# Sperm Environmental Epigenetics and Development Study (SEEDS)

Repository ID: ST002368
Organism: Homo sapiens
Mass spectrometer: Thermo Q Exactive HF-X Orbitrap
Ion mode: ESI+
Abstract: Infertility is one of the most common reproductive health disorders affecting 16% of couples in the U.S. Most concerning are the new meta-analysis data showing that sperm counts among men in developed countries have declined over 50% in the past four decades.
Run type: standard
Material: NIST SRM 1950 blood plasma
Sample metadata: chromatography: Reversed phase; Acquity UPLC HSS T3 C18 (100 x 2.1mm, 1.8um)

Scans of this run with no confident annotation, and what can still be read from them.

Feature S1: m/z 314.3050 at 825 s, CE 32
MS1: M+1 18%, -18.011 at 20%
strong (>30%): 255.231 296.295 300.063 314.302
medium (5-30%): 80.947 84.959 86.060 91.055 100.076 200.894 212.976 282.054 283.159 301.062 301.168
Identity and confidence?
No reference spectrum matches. No formula scored well. Losses from the precursor: H2O to 296.295, C3H9N to 255.231. Fragments with one fitting formula: 91.055 C7H7+, 86.060 C4H8NO+.

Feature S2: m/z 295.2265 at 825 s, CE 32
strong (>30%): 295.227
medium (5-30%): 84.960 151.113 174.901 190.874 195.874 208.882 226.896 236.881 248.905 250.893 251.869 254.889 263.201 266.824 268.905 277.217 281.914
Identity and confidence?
Composition C18H31O3+; not identified further. A better scan would help confirm this. The spectrum may be mixed.

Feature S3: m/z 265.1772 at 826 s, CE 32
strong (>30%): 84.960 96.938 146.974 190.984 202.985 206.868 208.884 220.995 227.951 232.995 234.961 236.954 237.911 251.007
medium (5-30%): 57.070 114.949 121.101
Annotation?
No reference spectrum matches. No formula scored well. Fragments with one fitting formula: 57.070 C4H9+. The spectrum may be mixed.

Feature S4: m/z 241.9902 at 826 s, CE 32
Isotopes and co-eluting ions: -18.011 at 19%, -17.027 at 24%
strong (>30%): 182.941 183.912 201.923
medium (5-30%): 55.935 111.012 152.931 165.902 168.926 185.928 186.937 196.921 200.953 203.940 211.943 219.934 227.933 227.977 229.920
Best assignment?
Likely inorganic or metal-containing ion.

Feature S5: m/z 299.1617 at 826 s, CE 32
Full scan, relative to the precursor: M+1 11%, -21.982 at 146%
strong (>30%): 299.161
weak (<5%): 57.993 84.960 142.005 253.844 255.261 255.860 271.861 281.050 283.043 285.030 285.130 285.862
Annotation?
Composition C17H24NaO3+; not identified further. A better scan would help confirm this.

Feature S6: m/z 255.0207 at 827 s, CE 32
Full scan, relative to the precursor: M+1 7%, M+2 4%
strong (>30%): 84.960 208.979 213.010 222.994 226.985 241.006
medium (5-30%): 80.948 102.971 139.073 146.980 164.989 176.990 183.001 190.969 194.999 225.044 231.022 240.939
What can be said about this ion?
Reads as calcium adduct ion (CaC6H15O6S+).

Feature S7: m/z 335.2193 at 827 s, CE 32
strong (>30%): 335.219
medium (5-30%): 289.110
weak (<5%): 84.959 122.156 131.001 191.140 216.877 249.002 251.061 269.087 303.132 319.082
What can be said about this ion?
Best ion formula, uncertain: C18H32NaO4+. A better scan would help confirm this. The spectrum may be mixed.

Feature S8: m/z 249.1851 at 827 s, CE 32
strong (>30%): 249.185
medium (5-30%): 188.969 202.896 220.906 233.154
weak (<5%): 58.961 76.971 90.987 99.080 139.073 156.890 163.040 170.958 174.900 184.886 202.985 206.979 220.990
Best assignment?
Composition C16H25O2+; not identified further. A better scan would help confirm this. The spectrum may be mixed.
